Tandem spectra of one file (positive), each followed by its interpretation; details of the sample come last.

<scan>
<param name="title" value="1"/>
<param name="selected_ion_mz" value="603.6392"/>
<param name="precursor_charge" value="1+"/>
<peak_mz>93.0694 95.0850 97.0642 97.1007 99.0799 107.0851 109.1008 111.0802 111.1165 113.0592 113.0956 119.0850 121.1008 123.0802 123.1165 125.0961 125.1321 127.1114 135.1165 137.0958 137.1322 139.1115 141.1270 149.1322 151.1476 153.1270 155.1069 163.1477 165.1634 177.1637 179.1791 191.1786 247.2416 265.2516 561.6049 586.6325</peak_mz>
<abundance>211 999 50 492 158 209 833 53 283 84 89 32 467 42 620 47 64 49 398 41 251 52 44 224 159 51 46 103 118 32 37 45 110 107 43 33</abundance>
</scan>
Small ions: 123.1165 C9H15+, 109.1008 C8H13+, 95.0850 C7H11+. Tentative formulas, best first: C42H83O+, score 0.50. The first would be C42H82O as [M+H]+. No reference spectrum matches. Observed at 68.1 min.

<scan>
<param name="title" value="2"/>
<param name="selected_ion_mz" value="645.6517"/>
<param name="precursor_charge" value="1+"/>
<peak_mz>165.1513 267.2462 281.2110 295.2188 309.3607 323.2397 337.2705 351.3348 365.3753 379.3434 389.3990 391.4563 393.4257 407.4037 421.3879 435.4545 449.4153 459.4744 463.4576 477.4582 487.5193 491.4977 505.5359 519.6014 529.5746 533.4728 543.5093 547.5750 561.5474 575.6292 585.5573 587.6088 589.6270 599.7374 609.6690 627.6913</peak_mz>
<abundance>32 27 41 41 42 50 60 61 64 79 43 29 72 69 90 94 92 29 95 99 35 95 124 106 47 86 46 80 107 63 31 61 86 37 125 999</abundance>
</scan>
Tentative composition C44H85O2+. This scan alone may not settle the call. Much of the strong signal is not assigned to this ion. Observed at 68.2 min.

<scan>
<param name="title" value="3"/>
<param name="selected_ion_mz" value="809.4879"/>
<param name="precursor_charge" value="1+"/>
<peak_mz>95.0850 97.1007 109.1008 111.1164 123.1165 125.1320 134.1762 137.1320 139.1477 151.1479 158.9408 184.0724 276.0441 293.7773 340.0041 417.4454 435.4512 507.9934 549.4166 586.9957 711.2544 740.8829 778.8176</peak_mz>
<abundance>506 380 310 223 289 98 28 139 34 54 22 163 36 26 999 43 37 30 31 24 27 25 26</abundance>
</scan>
Small ions: 109.1008 C8H13+, 97.1007 C7H13+, 95.0850 C7H11+. No formula scored well. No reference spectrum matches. Observed at 68.2 min.

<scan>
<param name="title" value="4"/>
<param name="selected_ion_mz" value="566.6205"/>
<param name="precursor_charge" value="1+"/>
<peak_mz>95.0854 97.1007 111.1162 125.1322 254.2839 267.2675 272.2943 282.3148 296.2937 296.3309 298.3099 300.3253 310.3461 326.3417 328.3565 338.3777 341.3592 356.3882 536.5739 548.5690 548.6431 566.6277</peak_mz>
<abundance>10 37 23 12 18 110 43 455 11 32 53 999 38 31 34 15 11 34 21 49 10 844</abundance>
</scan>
Tentative formulas, best first: C38H80NO+, score 0.79. The first would be C38H79NO as [M+H]+. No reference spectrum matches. Observed at 68.2 min.

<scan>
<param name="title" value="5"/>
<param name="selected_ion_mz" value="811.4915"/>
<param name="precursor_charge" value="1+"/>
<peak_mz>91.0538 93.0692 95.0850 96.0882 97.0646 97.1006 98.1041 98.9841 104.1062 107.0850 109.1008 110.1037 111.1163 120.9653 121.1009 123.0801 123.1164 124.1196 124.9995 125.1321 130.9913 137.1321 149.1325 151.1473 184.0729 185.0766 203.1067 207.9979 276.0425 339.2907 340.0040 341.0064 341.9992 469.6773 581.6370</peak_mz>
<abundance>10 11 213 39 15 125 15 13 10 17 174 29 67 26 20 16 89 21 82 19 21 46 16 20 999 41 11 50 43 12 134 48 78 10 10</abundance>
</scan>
Small ions: 109.1008 C8H13+, 97.1006 C7H13+, 95.0850 C7H11+. No formula scored well. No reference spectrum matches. Observed at 68.2 min.

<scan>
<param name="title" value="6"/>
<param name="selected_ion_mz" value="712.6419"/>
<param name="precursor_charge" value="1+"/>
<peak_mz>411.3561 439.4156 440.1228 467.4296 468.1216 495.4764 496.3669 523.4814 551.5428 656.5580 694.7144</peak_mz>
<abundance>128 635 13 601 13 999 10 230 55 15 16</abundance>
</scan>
Ion formula C43H86NO6+; adduct and structure open. This scan alone may not settle the call. Observed at 68.4 min.

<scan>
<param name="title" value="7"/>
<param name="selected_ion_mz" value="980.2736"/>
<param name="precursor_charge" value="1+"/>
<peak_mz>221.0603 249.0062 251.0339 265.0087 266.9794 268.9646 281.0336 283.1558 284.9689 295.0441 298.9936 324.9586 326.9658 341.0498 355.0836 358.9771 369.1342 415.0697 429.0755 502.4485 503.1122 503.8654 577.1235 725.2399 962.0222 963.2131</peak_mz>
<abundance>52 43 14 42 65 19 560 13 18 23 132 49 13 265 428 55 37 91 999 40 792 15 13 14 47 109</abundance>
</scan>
Likely siloxane background ion. This scan alone may not settle the call. (p = 0.93). Observed at 68.4 min.

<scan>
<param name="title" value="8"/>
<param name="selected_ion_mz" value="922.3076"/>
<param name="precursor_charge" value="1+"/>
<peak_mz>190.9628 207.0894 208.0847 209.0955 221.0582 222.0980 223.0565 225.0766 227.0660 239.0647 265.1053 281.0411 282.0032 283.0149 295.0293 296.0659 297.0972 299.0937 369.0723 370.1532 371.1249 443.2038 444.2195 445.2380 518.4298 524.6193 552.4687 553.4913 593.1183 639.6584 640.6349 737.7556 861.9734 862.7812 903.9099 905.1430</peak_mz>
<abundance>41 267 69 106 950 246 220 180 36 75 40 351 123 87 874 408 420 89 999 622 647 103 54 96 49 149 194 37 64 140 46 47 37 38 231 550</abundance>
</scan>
Likely siloxane background ion. This scan alone may not settle the call. (p = 0.93). Observed at 68.5 min.

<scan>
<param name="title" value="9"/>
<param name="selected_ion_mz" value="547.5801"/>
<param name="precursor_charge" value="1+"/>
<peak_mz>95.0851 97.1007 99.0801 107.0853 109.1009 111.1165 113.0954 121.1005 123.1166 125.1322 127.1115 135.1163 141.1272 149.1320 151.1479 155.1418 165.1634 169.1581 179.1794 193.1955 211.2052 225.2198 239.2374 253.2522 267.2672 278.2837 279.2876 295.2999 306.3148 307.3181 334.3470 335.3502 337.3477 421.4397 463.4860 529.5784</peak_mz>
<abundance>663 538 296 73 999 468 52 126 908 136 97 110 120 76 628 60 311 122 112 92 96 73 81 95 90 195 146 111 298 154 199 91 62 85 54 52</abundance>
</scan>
Tentative composition C38H75O+. (p = 0.62). Observed at 68.5 min.

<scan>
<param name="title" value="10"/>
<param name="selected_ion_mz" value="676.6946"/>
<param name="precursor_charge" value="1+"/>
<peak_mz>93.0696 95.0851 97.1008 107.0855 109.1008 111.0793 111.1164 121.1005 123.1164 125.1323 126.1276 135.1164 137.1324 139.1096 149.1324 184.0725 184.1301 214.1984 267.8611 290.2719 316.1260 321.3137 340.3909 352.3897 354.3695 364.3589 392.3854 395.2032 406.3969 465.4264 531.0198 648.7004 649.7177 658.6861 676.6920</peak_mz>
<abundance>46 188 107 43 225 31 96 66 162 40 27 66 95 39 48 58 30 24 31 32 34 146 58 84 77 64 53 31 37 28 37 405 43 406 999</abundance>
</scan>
Mass differences fit H2O to 658.6861, CO to 648.7004. Tentative composition C45H90NO2+. (p = 0.51). Observed at 68.7 min.

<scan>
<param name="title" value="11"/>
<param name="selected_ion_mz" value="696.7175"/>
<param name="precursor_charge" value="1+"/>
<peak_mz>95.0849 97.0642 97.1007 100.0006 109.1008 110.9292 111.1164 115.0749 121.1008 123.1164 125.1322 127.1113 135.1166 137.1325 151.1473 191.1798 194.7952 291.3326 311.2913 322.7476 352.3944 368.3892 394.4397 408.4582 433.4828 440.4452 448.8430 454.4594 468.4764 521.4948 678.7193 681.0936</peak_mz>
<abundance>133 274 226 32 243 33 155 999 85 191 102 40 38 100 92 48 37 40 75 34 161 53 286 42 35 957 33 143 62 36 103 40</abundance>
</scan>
Small ions: 115.0749 C6H11O2+, 109.1008 C8H13+, 97.0642 C6H9O+. Tentative formulas, best first: C45H94NO3+, score 0.18. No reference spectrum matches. Observed at 68.8 min.

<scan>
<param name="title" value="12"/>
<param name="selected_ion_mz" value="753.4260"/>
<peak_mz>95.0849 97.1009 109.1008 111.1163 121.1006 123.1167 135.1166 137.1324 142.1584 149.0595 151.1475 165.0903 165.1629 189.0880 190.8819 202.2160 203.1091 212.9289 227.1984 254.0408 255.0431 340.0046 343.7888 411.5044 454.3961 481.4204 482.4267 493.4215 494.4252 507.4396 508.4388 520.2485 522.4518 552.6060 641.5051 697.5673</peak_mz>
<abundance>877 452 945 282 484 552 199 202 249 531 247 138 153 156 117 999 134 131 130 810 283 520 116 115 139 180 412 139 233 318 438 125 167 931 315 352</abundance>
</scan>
Ion C36H65O16+, likely [M+H]+ of C36H64O16; structure open. (p = 0.84). Observed at 69.0 min.
Candidates for C36H64O16 [M+H]+, with the chance of each: Emmyguyacin A, CCCCCC(CCCCCCCCCCCCCCCC(=O)OC1C(O)C(CO)OC(OC2OC(CO)C(O)C(O)C2O)C1O)OC(=O)C(=O)O (0.44); other (0.56)

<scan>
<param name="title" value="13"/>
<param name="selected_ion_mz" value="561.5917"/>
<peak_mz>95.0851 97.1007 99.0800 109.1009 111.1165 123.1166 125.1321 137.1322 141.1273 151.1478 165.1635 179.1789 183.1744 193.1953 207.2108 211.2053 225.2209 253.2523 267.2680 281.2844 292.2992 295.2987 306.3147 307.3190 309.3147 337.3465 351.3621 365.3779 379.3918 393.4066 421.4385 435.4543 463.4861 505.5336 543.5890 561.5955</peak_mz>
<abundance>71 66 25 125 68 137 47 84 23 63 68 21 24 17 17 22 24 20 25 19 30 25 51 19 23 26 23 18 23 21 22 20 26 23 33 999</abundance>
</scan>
Tentative composition C39H77O+. (p = 0.57). Observed at 69.1 min.
Candidates for C39H76O [M+H]+, with the chance of each: nonatriacont-30-en-2-one, CCCCCCCCC=CCCCCCCCCCCCCCCCCCCCCCCCCCCCC(C)=O (0.35); other (0.65)

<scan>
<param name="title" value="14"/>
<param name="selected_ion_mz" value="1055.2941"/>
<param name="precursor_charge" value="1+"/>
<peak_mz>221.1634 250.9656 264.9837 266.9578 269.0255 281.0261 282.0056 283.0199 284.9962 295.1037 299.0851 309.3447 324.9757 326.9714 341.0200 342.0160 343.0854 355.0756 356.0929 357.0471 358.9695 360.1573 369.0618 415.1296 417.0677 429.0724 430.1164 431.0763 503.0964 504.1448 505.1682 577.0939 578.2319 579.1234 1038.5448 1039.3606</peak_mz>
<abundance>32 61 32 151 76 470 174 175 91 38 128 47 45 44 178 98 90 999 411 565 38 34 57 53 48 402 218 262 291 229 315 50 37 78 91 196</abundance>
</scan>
Likely siloxane background ion. This scan alone may not settle the call. (p = 0.93). Observed at 69.2 min.

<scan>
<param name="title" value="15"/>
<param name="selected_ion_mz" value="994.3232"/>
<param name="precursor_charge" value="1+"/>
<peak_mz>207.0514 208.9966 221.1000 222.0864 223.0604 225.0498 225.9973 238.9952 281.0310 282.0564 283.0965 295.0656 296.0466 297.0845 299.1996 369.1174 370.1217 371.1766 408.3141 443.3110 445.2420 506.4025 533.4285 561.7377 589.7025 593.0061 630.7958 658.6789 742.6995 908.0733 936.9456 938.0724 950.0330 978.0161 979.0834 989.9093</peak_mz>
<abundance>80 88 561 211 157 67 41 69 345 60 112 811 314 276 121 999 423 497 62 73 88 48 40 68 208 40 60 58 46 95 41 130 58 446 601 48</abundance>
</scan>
Likely siloxane background ion. This scan alone may not settle the call. (p = 0.83). Observed at 69.3 min.

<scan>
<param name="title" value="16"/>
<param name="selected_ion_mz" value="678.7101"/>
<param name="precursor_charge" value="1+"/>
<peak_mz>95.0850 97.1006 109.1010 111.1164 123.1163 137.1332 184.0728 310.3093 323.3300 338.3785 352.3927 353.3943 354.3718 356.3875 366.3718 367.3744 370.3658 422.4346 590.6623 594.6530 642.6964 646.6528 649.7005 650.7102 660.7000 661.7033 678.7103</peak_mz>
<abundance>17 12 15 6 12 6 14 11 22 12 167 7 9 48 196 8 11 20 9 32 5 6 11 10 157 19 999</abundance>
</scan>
Likely inorganic or metal-containing ion. This scan alone may not settle the call. (p = 0.60). Observed at 69.3 min.

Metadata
Organism or sample type: Homo sapiens
Mass spectrometer: LTQ Orbitrap Velos
Extract: MPLEx chloroform phase (lipids)
Material: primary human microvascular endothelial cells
Time: 0 h
Method: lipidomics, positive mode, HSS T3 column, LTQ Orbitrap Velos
Treatment: icMERS-CoV infection
Project: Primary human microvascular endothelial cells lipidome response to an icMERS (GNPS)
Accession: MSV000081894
